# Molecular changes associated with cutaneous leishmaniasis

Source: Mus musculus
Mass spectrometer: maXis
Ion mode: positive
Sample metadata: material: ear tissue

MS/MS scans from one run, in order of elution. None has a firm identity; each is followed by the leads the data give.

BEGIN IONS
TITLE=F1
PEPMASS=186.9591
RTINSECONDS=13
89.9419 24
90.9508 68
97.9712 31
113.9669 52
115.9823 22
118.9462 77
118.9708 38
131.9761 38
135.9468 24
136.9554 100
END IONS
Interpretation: Likely inorganic or metal-containing ion. (p = 0.80)

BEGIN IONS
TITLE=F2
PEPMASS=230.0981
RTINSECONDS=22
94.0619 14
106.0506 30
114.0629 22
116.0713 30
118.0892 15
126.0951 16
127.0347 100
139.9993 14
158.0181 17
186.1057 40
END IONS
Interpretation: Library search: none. No formula scored well.

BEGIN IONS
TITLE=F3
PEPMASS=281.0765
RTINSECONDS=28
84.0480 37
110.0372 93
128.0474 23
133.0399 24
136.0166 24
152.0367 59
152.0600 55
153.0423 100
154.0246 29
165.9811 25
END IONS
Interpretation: Best ion formula, uncertain: C10H14N2NaO6+. This ion alone may not settle the call. (p = 0.86).
Fragment ions: 133.0399 C7H5N2O+; 128.0474 C7H7NNa+

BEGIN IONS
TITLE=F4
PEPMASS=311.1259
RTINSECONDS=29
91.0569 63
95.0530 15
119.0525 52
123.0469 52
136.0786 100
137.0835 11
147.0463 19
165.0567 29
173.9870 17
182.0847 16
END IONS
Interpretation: Ion formula C14H19N2O6+; adduct and structure open. This scan alone may not settle the call. Some main peaks are unassigned, so the spectrum may be mixed.

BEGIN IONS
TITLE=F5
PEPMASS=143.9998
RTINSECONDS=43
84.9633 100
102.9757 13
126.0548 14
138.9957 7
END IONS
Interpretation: Likely inorganic or metal-containing ion. (p = 0.80)

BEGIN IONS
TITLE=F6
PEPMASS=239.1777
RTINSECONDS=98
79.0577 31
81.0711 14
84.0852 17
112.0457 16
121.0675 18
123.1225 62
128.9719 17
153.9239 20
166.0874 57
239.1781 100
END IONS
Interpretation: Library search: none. No formula scored well.

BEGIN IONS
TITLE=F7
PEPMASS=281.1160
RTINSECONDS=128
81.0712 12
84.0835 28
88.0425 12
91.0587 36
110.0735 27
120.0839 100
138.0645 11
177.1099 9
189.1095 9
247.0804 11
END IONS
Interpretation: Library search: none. Tentative formulas, best first: C10H21N2O5S+ 0.11.

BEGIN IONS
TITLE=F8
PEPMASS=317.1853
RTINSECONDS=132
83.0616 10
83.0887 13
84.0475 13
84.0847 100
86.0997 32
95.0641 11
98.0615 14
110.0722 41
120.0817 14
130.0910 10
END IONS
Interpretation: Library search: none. No formula scored well.

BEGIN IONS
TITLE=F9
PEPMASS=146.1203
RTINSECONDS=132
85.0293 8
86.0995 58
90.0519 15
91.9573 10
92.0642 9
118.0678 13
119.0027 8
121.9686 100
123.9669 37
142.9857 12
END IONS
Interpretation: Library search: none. No formula scored well. Mass differences fit C2H4O2 to 86.0995.

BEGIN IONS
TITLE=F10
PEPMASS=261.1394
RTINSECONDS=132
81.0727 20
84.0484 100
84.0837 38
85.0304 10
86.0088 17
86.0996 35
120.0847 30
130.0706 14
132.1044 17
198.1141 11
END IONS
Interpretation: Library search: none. No formula scored well.

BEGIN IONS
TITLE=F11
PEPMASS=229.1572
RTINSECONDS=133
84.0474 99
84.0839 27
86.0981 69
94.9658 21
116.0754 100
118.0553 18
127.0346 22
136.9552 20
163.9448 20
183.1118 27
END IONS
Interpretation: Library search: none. No formula scored well.

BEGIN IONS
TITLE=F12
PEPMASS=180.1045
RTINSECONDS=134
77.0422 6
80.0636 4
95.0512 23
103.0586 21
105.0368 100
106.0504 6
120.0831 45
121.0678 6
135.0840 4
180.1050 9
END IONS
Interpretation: Best ion formula, uncertain: C10H14NO2+. Some main peaks are unassigned, so the spectrum may be mixed.

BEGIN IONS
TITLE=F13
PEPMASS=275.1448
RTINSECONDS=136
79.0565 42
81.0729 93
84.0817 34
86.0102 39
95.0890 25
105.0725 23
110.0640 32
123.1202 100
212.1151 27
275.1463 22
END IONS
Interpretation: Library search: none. No formula scored well.

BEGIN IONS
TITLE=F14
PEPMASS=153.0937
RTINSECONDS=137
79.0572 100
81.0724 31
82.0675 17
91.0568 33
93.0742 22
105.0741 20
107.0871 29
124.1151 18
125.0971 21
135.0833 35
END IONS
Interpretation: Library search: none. No formula scored well. Mass differences fit H2O to 135.0833.

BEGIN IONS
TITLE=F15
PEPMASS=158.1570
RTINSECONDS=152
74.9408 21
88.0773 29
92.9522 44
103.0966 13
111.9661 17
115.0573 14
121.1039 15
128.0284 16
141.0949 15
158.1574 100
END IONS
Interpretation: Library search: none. No formula scored well.

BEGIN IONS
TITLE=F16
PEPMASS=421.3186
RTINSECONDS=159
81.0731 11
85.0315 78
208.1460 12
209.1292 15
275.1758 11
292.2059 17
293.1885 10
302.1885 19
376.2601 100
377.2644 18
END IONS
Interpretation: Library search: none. No formula scored well. Mass differences fit C2H7N to 376.2601.

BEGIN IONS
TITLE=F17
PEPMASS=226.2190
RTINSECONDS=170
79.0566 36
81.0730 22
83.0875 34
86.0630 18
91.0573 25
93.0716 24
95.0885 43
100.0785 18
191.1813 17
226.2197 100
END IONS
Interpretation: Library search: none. No formula scored well. Mass differences fit H2O + NH3 to 191.1813.

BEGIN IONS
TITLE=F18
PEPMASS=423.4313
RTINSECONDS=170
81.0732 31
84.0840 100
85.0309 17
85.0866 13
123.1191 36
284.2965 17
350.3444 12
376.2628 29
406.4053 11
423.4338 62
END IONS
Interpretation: Best ion formula, uncertain: C27H55N2O+. This scan alone may not settle the call. Some main peaks are unassigned, so the spectrum may be mixed.

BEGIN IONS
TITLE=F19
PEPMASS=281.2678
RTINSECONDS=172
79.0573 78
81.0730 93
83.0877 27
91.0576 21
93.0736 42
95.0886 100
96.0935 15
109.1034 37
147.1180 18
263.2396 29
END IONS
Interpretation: Best ion formula, uncertain: C18H34NO+. What was isolated is the M+1 isotope of that ion.

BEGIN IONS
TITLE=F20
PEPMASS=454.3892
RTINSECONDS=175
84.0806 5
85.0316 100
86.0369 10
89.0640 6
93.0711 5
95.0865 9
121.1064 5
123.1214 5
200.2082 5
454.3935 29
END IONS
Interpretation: Ion formula C27H52NO4+; adduct and structure open. Some main peaks are unassigned, so the spectrum may be mixed.

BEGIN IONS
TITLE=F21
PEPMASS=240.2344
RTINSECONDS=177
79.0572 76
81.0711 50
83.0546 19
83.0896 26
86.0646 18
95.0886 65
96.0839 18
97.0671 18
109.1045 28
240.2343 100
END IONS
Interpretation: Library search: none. No formula scored well.

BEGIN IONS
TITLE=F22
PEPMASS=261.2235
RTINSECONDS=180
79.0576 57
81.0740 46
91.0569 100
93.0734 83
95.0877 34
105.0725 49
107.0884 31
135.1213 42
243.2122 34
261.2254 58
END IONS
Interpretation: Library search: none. No formula scored well. Mass differences fit H2O to 243.2122.

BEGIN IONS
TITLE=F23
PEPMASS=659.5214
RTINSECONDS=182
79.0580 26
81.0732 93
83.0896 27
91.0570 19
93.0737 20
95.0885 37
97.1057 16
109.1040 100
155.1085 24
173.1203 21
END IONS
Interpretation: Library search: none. No formula scored well.

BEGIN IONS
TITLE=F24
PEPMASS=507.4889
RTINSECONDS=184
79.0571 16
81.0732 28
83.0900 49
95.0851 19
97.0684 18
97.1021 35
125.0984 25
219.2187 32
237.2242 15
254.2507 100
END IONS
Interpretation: Best ion formula, uncertain: C32H63N2O2+. This ion alone may not settle the call. Some main peaks are unassigned, so the spectrum may be mixed.

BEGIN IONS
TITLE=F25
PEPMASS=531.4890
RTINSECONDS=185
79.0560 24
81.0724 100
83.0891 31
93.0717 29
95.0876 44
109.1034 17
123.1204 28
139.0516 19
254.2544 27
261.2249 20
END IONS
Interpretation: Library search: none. No formula scored well.

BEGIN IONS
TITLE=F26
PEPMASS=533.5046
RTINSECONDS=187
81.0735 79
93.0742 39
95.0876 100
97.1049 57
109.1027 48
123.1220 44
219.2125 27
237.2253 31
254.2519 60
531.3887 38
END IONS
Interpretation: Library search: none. No formula scored well.

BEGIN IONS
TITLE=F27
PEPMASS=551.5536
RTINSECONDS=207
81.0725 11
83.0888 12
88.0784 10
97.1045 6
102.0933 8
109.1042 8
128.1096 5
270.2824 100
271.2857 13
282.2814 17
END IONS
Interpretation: Best ion formula, uncertain: C35H71N2O2+. This scan alone may not settle the call. Some main peaks are unassigned, so the spectrum may be mixed.

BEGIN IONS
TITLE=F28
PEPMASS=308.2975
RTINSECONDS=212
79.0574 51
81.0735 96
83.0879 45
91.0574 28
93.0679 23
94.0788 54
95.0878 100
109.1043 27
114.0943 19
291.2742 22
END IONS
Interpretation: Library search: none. No formula scored well.

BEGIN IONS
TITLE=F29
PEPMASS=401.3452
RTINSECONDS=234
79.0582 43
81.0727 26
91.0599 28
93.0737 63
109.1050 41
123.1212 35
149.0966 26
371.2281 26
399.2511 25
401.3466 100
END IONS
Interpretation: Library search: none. No formula scored well.

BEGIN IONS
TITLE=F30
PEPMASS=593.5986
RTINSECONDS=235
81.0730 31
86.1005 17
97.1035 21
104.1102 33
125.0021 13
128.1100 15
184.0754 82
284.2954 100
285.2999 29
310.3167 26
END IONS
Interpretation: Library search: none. No formula scored well.

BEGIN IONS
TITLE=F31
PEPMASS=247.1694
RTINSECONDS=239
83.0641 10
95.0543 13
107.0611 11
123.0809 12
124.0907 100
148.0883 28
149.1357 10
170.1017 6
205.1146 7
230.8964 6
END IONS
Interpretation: Best ion formula, uncertain: C16H23O2+. This scan alone may not settle the call. Some main peaks are unassigned, so the spectrum may be mixed.

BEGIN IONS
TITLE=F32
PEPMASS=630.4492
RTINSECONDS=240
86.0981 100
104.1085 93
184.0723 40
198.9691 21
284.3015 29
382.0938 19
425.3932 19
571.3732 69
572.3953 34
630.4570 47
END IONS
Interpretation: Likely the lipid LPC 24:0 (C32H66NO7P, [M+Na]+). This ion alone may not settle the call. (p = 0.76).
Fragment ions: 571.3732 C29H57NaO7P+ loss of C3H9N; 104.1085 C5H14NO+; 86.0981 C5H12N+

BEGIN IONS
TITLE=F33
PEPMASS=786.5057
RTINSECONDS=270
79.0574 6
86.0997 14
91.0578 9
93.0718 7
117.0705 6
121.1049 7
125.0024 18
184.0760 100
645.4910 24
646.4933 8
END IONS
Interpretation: Best ion formula, uncertain: C45H73NO8P+. This scan alone may not settle the call. (p = 0.59).
Fragment ions: 645.4910 C43H65O4+; 184.0760 C12H10NO+; 117.0705 C9H9+

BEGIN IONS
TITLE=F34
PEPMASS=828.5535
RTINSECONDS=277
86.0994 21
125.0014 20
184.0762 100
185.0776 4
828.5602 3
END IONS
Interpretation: Likely the lipid PC 40:9 (C48H78NO8P, [M+H]+). (p = 0.88).
Fragment ions: 828.5602 C48H79NO8P+ (precursor); 184.0762 C12H10NO+; 125.0014 C2H6O4P+
